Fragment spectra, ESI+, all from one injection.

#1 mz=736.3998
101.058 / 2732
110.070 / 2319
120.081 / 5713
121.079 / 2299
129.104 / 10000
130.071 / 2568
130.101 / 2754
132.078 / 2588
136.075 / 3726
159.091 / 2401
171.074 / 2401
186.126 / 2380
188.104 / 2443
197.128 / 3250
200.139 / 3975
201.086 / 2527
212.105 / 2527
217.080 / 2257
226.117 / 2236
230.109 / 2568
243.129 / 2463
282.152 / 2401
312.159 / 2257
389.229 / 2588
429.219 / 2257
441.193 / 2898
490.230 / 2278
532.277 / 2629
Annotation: No formula scored well. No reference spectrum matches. Elutes at 336 s.

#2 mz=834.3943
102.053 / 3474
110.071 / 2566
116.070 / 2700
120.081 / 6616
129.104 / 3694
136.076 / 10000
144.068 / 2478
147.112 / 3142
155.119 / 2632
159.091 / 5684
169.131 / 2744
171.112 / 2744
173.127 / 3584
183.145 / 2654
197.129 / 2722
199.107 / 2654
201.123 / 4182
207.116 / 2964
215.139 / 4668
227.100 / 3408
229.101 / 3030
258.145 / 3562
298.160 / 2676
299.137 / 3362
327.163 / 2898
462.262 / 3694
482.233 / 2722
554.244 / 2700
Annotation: By mass alone: 116.070 C5H10NO2+, 102.053 C4H8NO2+. No formula scored well. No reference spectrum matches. Elutes at 349 s.

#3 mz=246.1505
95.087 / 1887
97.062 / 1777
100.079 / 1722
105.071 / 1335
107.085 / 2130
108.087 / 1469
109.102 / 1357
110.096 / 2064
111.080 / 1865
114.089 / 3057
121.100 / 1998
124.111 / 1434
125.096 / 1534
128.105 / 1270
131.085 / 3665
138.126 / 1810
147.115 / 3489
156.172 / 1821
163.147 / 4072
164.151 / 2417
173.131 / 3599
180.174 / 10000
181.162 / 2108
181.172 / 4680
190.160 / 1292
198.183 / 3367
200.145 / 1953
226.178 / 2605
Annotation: Neutral losses: CH2O2 to 200.145. Tentative composition C12H24NO2S+. A better scan would help confirm this. Estimated probability 0.80. Elutes at 362 s.

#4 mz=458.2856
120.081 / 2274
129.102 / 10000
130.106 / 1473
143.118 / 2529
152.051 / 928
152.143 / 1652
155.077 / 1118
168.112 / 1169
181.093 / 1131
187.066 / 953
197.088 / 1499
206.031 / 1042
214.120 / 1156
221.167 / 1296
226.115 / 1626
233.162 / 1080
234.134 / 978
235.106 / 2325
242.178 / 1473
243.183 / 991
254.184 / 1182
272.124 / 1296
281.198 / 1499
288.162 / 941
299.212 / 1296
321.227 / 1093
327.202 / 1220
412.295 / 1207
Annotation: Ranked ion formulas (unconfirmed): C22H40N3O7+ (87% of fragment height). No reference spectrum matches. Elutes at 309 s.

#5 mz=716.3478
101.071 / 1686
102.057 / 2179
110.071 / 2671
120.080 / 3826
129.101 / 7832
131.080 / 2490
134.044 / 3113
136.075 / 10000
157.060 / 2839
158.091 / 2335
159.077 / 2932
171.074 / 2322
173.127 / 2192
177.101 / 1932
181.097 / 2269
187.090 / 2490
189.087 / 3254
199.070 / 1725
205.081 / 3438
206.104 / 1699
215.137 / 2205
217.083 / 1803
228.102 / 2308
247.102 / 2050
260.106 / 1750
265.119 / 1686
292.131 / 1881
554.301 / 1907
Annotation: Neutral losses: C6H10O5 to 554.301. By mass alone: 131.080 C5H11N2O2+, 101.071 C4H9N2O+. No formula scored well. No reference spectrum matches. Elutes at 342 s.

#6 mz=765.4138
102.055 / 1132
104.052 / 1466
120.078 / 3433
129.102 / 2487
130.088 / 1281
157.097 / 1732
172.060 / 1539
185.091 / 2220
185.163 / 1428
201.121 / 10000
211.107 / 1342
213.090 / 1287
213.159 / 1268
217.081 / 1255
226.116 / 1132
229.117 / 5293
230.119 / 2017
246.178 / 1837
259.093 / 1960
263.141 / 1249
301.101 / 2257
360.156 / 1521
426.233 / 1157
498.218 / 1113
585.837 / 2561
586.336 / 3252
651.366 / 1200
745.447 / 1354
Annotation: By mass alone: 130.088 C6H12NO2+, 102.055 C4H8NO2+. No formula scored well. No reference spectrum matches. Elutes at 315 s.

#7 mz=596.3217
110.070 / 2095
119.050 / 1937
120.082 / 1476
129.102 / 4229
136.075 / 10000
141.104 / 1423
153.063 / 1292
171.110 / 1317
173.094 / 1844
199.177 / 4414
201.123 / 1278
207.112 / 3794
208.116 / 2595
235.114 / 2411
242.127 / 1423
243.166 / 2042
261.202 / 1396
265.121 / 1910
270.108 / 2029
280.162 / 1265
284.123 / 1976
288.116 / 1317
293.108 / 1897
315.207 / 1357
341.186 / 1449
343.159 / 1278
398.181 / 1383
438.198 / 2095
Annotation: By mass alone: 141.104 C7H13N2O+. No formula scored well. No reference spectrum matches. Elutes at 345 s.

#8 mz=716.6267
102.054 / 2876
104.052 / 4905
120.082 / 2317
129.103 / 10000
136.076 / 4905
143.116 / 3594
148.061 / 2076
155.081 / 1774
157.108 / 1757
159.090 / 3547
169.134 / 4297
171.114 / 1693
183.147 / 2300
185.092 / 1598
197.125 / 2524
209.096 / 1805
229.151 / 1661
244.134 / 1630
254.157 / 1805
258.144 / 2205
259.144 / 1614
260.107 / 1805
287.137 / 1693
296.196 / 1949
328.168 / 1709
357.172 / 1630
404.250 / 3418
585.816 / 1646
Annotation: By mass alone: 102.054 C4H8NO2+. No formula scored well. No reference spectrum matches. Elutes at 353 s.

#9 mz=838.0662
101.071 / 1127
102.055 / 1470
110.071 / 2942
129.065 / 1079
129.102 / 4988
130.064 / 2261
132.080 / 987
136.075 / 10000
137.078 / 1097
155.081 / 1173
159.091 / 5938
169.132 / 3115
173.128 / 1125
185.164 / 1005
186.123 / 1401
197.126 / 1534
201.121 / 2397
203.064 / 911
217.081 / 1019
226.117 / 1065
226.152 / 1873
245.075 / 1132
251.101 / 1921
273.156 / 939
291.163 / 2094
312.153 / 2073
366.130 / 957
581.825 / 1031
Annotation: By mass alone: 102.055 C4H8NO2+, 101.071 C4H9N2O+. No formula scored well. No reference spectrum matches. Elutes at 327 s.

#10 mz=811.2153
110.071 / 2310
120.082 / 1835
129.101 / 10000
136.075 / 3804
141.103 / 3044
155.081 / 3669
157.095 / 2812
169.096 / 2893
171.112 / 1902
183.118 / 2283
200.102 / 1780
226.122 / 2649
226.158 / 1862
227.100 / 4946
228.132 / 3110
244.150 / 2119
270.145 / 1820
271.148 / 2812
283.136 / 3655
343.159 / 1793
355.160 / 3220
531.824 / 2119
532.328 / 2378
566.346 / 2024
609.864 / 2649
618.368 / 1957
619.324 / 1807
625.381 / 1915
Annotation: No formula scored well. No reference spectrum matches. Elutes at 313 s.

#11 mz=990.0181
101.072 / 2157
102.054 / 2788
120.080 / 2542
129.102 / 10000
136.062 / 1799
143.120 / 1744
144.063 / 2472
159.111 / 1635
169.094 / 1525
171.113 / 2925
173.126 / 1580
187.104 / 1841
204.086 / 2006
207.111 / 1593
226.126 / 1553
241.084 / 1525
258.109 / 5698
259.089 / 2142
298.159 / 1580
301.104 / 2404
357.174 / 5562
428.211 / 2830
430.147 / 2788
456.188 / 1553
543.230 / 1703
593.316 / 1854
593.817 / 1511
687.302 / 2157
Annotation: By mass alone: 102.054 C4H8NO2+, 101.072 C4H9N2O+. No formula scored well. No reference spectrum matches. Elutes at 343 s.

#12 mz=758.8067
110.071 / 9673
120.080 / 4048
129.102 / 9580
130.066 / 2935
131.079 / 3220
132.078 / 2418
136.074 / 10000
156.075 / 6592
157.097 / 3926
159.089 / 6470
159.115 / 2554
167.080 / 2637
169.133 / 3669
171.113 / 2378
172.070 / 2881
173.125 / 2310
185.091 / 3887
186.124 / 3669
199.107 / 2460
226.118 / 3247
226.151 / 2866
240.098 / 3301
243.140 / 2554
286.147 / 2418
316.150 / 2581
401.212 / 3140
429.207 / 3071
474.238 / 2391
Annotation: By mass alone: 131.079 C5H11N2O2+. No formula scored well. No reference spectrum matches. Elutes at 329 s.

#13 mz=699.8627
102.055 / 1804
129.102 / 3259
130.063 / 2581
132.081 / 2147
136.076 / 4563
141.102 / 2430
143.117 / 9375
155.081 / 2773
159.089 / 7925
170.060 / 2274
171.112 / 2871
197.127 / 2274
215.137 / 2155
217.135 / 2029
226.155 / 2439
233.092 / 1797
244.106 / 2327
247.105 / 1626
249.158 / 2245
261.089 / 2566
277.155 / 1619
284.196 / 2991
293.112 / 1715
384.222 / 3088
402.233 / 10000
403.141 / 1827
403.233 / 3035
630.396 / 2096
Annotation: By mass alone: 102.055 C4H8NO2+. No formula scored well. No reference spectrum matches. Elutes at 340 s.

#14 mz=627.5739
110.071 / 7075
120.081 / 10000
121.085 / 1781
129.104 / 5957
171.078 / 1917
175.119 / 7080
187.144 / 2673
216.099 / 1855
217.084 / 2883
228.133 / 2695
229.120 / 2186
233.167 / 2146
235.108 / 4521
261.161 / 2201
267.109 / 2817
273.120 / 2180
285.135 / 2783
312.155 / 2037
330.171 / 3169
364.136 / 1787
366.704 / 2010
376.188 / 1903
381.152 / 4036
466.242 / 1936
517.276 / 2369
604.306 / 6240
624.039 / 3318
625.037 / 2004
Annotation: No formula scored well. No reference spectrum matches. Elutes at 325 s.

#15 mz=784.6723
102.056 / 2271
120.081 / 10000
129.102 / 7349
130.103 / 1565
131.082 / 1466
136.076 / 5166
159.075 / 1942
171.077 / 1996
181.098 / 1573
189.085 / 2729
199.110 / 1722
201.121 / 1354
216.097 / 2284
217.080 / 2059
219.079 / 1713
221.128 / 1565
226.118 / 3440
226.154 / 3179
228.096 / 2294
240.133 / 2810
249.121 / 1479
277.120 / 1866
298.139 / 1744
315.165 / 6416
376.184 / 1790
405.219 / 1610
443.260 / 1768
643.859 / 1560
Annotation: By mass alone: 102.056 C4H8NO2+. No formula scored well. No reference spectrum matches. Elutes at 354 s.

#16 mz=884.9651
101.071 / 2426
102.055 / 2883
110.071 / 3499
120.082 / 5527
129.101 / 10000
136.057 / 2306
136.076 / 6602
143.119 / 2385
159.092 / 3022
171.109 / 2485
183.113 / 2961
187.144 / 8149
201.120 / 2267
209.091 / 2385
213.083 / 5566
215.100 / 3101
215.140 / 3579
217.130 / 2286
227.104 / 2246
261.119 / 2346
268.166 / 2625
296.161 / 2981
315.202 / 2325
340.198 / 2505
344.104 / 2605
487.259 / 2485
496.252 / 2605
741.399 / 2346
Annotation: By mass alone: 102.055 C4H8NO2+, 101.071 C4H9N2O+. No formula scored well. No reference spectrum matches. Elutes at 344 s.

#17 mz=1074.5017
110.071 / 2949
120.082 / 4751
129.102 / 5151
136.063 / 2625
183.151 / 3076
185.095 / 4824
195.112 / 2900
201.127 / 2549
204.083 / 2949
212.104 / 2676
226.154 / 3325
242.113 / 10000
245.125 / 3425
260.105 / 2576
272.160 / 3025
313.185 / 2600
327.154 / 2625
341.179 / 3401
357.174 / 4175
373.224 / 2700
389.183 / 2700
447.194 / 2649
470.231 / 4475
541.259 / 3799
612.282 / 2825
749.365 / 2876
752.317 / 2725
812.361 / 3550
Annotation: Tentative composition C52H86KNNaO14S2+. This ion alone may not settle the call. Estimated probability 0.89. Elutes at 360 s.

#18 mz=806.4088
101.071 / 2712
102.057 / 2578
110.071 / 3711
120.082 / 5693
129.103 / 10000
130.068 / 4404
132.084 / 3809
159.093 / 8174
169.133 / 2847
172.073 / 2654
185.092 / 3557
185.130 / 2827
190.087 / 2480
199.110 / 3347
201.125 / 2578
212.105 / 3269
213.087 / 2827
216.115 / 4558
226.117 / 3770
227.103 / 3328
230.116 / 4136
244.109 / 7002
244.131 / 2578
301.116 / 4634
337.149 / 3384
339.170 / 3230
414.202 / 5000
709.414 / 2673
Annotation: By mass alone: 101.071 C4H9N2O+. No formula scored well. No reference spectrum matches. Elutes at 316 s.

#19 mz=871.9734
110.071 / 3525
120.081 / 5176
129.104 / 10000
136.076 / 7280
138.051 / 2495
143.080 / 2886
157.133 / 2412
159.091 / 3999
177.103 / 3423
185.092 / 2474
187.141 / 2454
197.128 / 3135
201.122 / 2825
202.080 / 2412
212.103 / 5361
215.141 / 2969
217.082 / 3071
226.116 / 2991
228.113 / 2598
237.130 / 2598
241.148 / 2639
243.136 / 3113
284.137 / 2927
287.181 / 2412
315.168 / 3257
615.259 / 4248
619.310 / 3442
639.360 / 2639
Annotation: No formula scored well. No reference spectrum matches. Elutes at 362 s.

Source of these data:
Sample origin: Homo sapiens
Acquired on: maXis
Run details: material: gastrointestinal mucosal biopsy or stool; method: aqueous extract, maXis
Project: Human dataset
